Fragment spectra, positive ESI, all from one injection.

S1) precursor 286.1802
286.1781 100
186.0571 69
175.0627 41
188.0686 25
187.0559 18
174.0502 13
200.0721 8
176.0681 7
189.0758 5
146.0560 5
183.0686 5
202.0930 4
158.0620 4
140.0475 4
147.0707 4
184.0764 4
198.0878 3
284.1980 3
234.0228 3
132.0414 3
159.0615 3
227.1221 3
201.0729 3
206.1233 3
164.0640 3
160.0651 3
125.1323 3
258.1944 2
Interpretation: Reads as calcium adduct ion (CaC15H29NNa+). (p = 0.79). Eluted at 448 s.

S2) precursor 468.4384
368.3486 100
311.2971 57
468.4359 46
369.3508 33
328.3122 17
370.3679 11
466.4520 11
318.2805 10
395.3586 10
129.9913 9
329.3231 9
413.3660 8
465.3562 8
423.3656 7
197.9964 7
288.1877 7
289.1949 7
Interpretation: Tentative composition C29H58NO3+. A better scan would help confirm this. (p = 0.72). Eluted at 449 s.
Peaks: 311.2971: C20H39O2+ (C9H19NO lost); 368.3486: C23H46NO2+ (C6H12O lost); 370.3679: C23H48NO2+ (C6H10O lost); 468.4359: C29H58NO3+ precursor

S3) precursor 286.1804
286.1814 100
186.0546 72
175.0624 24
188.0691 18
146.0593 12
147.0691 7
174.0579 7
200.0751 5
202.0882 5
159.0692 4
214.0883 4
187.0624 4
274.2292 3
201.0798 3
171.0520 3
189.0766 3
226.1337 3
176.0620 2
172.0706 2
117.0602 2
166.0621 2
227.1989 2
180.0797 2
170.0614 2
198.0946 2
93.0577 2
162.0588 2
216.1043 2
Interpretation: Reads as calcium adduct ion (CaC15H29NNa+). (p = 0.79). Eluted at 457 s.

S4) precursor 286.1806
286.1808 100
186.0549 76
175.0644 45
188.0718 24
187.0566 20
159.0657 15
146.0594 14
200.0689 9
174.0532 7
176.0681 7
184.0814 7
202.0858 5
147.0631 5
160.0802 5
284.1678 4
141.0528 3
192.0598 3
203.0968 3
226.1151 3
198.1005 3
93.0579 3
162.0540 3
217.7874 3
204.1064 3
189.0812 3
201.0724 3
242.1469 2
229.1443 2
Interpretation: Reads as calcium adduct ion (CaC15H29NNa+). (p = 0.79). Eluted at 459 s.

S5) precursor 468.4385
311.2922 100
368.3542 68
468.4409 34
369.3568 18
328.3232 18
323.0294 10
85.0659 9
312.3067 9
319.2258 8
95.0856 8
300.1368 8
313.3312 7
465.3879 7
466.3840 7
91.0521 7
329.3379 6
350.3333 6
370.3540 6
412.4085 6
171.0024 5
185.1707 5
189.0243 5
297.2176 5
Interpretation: [M+H]+ of C29H57NO3; probably CCCCCCCCCCCCCCCCCC(=O)OCCN1C(C)(C)CC(O)CC1(C)C or a near isomer. Likely class: Fatty Acyls. (p = 0.72). Eluted at 459 s.
Structure candidates for C29H57NO3 [M+H]+, most likely first: CCCCCCCCCCCCCCCCCC(=O)OCCN1C(C)(C)CC(O)CC1(C)C (0.72); something else (0.28)
Peaks: 85.0659: C5H9O+; 95.0856: C7H11+; 311.2922: C20H39O2+ (C9H19NO lost); 328.3232: C20H42NO2+ (C9H16O lost); 329.3379: C21H45O2+ (C8H13NO lost); 368.3542: C23H46NO2+ (C6H12O lost); 468.4409: C29H58NO3+ precursor

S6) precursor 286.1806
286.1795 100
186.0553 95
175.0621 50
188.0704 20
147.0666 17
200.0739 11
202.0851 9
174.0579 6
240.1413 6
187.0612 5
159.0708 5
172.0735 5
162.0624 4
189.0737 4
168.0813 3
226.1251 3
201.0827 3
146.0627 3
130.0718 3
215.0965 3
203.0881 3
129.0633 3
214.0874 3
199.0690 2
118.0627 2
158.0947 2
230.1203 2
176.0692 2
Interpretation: Reads as calcium adduct ion (CaC15H29NNa+). (p = 0.79). Eluted at 461 s.

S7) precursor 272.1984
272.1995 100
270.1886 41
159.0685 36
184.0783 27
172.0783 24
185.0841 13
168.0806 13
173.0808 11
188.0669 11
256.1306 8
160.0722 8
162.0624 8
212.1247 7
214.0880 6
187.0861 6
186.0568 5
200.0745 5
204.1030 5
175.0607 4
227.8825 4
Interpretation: Reads as magnesium adduct ion (MgC13H27N3Na+). A better scan would help confirm this. (p = 0.66). Eluted at 462 s.

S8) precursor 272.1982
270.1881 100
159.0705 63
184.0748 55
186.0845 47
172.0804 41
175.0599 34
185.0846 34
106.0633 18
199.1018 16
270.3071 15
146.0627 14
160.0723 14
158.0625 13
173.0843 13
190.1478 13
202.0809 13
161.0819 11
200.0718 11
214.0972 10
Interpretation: Reads as magnesium adduct ion (MgC13H27N3Na+). A better scan would help confirm this. (p = 0.54). Eluted at 466 s.

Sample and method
Sample origin: Pseudomonas aeruginosa
MS platform: microTOF LC
Preparation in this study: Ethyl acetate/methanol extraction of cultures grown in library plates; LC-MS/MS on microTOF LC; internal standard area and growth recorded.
Strain: PA14
Extract: ethyl acetate/methanol
Genotype: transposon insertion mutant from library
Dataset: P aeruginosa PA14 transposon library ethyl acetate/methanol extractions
